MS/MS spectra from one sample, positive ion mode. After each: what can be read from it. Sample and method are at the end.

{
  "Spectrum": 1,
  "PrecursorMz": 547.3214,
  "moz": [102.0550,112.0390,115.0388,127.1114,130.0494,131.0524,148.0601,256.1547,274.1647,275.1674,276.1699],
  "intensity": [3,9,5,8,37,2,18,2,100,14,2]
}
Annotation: Ion formula probably C26H47N2O10+. Retention time: 6.9 min.
Annotated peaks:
  274.1647 C13H24NO5+
  148.0601 C5H10NO4+
  130.0494 C5H8NO3+
  127.1114 C8H15O+
  115.0388 C5H7O3+
  112.0390 C5H6NO2+

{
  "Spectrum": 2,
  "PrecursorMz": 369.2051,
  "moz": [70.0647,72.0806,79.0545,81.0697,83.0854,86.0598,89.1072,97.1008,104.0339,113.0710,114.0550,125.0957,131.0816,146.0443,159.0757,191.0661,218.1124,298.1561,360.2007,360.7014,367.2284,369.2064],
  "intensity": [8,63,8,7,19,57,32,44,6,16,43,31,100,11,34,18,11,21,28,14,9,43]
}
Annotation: By mass alone: 159.0757 C6H11N2O3+, 114.0550 C5H8NO2+, 113.0710 C5H9N2O+, 104.0339 C3H6NO3+, 97.1008 C7H13+, 89.1072 C4H13N2+, 86.0598 C4H8NO+, 83.0854 C6H11+, 81.0697 C6H9+, 79.0545 C6H7+, 72.0806 C4H10N+, 70.0647 C4H8N+. Retention time: 8.6 min.

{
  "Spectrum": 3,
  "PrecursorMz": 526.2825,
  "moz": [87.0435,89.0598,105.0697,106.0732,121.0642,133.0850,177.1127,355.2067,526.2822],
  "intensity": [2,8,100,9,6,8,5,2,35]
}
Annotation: By mass alone: 105.0697 C8H9+, 89.0598 C4H9O2+. Retention time: 12.2 min.

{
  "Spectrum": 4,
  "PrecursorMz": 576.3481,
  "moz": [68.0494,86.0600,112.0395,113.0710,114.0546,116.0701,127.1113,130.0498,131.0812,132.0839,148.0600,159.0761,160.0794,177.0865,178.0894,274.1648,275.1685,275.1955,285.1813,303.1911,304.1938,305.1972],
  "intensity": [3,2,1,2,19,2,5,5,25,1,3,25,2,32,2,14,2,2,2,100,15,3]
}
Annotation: By mass alone: 159.0761 C6H11N2O3+, 130.0498 C5H8NO3+, 114.0546 C5H8NO2+. Retention time: 7.0 min.

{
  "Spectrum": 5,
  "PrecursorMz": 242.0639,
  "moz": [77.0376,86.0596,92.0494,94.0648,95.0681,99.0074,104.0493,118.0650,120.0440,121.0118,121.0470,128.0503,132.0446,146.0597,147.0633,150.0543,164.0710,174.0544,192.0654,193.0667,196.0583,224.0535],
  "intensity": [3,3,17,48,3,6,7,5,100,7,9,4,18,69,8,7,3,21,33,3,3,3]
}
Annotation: Tentative formulas, best first: C14H12NOS+ (score 0.09, explains 57%). By mass alone: 118.0650 C8H8N+, 104.0493 C7H6N+, 99.0074 C4H3O3+, 94.0648 C6H8N+, 92.0494 C6H6N+. Retention time: 6.8 min.

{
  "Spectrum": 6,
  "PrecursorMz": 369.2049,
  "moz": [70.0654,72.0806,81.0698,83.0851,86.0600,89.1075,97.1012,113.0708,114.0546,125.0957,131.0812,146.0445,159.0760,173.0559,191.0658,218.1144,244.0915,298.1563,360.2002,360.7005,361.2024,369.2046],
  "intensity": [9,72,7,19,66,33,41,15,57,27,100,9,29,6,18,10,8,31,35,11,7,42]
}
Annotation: By mass alone: 159.0760 C6H11N2O3+, 125.0957 C8H13O+, 114.0546 C5H8NO2+, 113.0708 C5H9N2O+, 97.1012 C7H13+, 89.1075 C4H13N2+, 86.0600 C4H8NO+, 83.0851 C6H11+, 81.0698 C6H9+, 72.0806 C4H10N+, 70.0654 C4H8N+. Retention time: 7.6 min.

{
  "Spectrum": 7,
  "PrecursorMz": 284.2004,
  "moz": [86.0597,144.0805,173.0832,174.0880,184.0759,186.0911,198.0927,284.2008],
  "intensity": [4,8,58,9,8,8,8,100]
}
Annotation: Tentatively 3-methyl-2-[(E)-non-2-enyl]-1H-quinolin-4-one, CCCCCCC=CCc1[nH]c2ccccc2c(=O)c1C (C19H25NO, [M+H]+). Likely class: Quinolines and derivatives. Retention time: 11.1 min.
Annotated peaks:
  284.2008 precursor
  186.0911 C12H12NO+
  184.0759 C12H10NO+
  173.0832 C11H11NO+•
  144.0805 C10H10N+
  86.0597 C4H8NO+
Chance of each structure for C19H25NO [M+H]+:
  3-methyl-2-[(E)-non-2-enyl]-1H-quinolin-4-one, CCCCCCC=CCc1[nH]c2ccccc2c(=O)c1C (61%)
  2-methyl-3-[(Z)-non-2-enyl]-1H-quinolin-4-one, CCCCCCC=CCc1c(C)[nH]c2ccccc2c1=O (6%)
  other (33%)

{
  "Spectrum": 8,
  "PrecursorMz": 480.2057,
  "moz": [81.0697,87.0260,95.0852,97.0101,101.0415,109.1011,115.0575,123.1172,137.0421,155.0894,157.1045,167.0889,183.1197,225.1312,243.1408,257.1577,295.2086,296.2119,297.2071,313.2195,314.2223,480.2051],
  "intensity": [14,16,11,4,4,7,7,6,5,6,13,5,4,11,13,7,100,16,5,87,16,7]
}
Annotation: By mass alone: 123.1172 C9H15+, 109.1011 C8H13+, 95.0852 C7H11+, 81.0697 C6H9+. Retention time: 17.1 min.

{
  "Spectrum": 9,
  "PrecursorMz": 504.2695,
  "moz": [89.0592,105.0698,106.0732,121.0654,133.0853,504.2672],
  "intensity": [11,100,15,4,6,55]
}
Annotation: Tentative formulas, best first: C26H38N3O7+ (score 0.37, explains 100%). By mass alone: 105.0698 C8H9+, 89.0592 C4H9O2+. Retention time: 12.3 min.

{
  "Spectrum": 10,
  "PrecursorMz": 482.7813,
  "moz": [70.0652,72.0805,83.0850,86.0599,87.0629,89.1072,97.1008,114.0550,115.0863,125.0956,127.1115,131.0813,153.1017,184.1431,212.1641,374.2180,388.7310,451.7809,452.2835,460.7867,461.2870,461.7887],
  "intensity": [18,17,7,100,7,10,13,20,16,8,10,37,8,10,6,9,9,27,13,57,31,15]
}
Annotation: By mass alone: 127.1115 C8H15O+, 115.0863 C5H11N2O+, 114.0550 C5H8NO2+, 97.1008 C7H13+, 89.1072 C4H13N2+, 86.0599 C4H8NO+, 83.0850 C6H11+, 72.0805 C4H10N+, 70.0652 C4H8N+. Commonly read as 70.0652 (proline immonium), though other structures fit. Retention time: 7.4 min.

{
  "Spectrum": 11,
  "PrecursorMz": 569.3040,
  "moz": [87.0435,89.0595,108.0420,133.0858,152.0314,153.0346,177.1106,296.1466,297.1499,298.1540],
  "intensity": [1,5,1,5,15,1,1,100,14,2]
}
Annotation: Ion formula probably C26H46N2NaO10+. This ion alone may not settle the call. Retention time: 6.9 min.
Annotated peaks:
  296.1466 C13H23NNaO5+
  152.0314 C5H7NNaO3+
  133.0858 C6H13O3+
  89.0595 C4H9O2+

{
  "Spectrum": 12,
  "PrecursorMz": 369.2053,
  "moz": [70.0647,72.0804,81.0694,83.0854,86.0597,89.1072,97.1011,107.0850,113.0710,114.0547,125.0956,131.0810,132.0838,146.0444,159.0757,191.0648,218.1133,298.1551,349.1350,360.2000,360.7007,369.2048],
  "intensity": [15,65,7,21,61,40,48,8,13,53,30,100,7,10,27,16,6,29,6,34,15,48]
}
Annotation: By mass alone: 159.0757 C6H11N2O3+, 114.0547 C5H8NO2+, 113.0710 C5H9N2O+, 107.0850 C8H11+, 97.1011 C7H13+, 89.1072 C4H13N2+, 86.0597 C4H8NO+, 83.0854 C6H11+, 81.0694 C6H9+, 72.0804 C4H10N+, 70.0647 C4H8N+. Retention time: 5.6 min.

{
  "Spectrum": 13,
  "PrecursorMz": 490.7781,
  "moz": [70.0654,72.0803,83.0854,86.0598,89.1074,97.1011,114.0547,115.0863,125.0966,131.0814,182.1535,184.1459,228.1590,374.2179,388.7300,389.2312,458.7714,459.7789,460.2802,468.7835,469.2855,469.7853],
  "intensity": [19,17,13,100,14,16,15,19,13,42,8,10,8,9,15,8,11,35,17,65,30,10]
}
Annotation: By mass alone: 125.0966 C8H13O+, 115.0863 C5H11N2O+, 114.0547 C5H8NO2+, 97.1011 C7H13+, 89.1074 C4H13N2+, 86.0598 C4H8NO+, 83.0854 C6H11+, 72.0803 C4H10N+, 70.0654 C4H8N+. Commonly read as 70.0654 (proline immonium), though other structures fit. Retention time: 6.6 min.

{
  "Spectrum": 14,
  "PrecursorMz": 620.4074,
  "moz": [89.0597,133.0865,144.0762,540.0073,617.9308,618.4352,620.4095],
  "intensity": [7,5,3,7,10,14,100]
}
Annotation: By mass alone: 144.0762 C5H10N3O2+, 133.0865 C6H13O3+, 89.0597 C4H9O2+. Commonly read as 133.0865 (polyethylene glycol unit), 89.0597 (polyethylene glycol unit), though other structures fit. Retention time: 16.9 min.

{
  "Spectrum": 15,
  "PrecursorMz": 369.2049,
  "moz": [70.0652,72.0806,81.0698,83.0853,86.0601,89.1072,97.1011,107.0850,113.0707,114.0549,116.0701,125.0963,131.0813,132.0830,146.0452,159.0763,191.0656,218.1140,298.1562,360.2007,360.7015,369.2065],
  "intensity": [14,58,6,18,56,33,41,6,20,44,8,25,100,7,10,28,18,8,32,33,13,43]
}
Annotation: By mass alone: 159.0763 C6H11N2O3+, 125.0963 C8H13O+, 116.0701 C5H10NO2+, 114.0549 C5H8NO2+, 113.0707 C5H9N2O+, 107.0850 C8H11+, 97.1011 C7H13+, 89.1072 C4H13N2+, 86.0601 C4H8NO+, 83.0853 C6H11+, 81.0698 C6H9+, 72.0806 C4H10N+, 70.0652 C4H8N+. Retention time: 6.6 min.

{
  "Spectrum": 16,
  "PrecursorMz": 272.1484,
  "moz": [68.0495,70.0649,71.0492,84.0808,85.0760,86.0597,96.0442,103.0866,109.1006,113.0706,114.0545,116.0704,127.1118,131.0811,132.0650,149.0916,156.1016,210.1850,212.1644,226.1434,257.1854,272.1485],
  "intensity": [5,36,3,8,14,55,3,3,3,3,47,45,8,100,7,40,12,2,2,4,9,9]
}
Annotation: Ion formula probably C13H22NO5+. This ion alone may not settle the call. Retention time: 5.8 min.
Annotated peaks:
  272.1485 precursor
  226.1434 C12H20NO3+
  156.1016 C8H14NO2+
  132.0650 C5H10NO3+
  127.1118 C8H15O+
  116.0704 C5H10NO2+
  114.0545 C5H8NO2+
  86.0597 C4H8NO+
  84.0808 C5H10N+
  70.0649 C4H8N+
  68.0495 C4H6N+

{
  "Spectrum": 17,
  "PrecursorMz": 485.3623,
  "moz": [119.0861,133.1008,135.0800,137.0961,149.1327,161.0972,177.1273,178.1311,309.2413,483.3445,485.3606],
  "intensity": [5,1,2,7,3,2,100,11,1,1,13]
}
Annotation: Tentative formulas, best first: C31H49O4+ (score 0.88, explains 77%). Top candidate: [M+H]+ of C31H48O4. Under C31H49O4+: peaks explained: 177.1273 C12H17O+, 137.0961 C9H13O+, 119.0861 C9H11+. Retention time: 18.3 min.

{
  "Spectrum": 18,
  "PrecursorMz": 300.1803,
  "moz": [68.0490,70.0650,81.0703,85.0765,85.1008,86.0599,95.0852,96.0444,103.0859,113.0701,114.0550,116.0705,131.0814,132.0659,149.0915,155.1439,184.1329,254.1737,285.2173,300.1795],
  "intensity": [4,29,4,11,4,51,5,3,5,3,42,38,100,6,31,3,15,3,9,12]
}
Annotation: Ion formula probably C15H26NO5+. Retention time: 7.6 min.
Annotated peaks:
  300.1795 precursor
  184.1329 C10H18NO2+
  132.0659 C5H10NO3+
  116.0705 C5H10NO2+
  114.0550 C5H8NO2+
  95.0852 C7H11+
  86.0599 C4H8NO+
  70.0650 C4H8N+

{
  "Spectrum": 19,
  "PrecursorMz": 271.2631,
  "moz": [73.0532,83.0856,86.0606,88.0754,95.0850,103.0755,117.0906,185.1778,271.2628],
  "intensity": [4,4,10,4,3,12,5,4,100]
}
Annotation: Tentatively Methyl hexadecanoate, CCCCCCCCCCCCCCCC(=O)OC or a related isomer (C17H34O2, [M+H]+). Likely class: Fatty Acyls. Retention time: 18.1 min.
Annotated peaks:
  271.2628 precursor
  117.0906 C6H13O2+
  103.0755 C5H11O2+
  95.0850 C7H11+
  83.0856 C6H11+
Chance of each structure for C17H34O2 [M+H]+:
  Methyl hexadecanoate, CCCCCCCCCCCCCCCC(=O)OC (69%)
  methyl 9,13-dimethyltetradecanoate, COC(=O)CCCCCCCC(C)CCCC(C)C (4%)
  Ethyl pentadecanoate, CCCCCCCCCCCCCCC(=O)OCC (3%)
  FA 17:0, CCCCCCCCCCCCCCCCC(=O)O (3%)
  other (21%)

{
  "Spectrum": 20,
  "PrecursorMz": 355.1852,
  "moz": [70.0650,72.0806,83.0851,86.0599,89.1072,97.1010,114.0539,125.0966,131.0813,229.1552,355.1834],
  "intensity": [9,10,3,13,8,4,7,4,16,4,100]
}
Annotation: Tentative formulas, best first: C17H27N2O6+ (score 0.51, explains 90%). Top candidate: [M+H]+ of C17H26N2O6. Under C17H27N2O6+: fragment formulas: 229.1552 C11H21N2O3+, 125.0966 C8H13O+, 114.0539 C5H8NO2+, 97.1010 C7H13+, 89.1072 C4H13N2+, 86.0599 C4H8NO+, 83.0851 C6H11+, 72.0806 C4H10N+, 70.0650 C4H8N+. Retention time: 5.6 min.

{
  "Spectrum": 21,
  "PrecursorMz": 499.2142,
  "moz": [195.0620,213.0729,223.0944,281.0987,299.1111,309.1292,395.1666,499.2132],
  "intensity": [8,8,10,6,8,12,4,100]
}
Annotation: C22H36NaO11+; most likely C22H36O11 as [M+Na]+. No structure assigned. Likely class: Carboxylic acids and derivatives. Retention time: 9.3 min.
Annotated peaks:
  499.2132 precursor
  395.1666 C18H28NaO8+
  299.1111 C12H20NaO7+
  281.0987 C12H18NaO6+
  223.0944 C10H16NaO4+
  213.0729 C8H14NaO5+
  195.0620 C8H12NaO4+
Chance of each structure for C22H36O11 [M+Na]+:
  CCOC(=O)CC(C)OC(=O)CC(C)OC(=O)CC(C)OC(=O)CC(C)OC(=O)CC(C)O (in silico) (20%)
  other (80%)

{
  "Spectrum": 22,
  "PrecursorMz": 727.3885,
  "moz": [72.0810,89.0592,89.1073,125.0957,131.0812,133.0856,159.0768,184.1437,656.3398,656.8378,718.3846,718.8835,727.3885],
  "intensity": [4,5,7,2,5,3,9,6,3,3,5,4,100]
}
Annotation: By mass alone: 159.0768 C6H11N2O3+, 133.0856 C6H13O3+, 125.0957 C8H13O+, 89.1073 C4H13N2+, 89.0592 C4H9O2+, 72.0810 C4H10N+. Commonly read as 133.0856 (polyethylene glycol unit), 89.0592 (polyethylene glycol unit), though other structures fit. Retention time: 6.4 min.

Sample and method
Organism or sample type: Burkholderia cenocepacia
Mass spectrometer: impact II
Medium: M9 minimal medium
Genotype: wild type
Strain: K56-2
Method: positive mode, impact II
Extract: C18 SPE
Data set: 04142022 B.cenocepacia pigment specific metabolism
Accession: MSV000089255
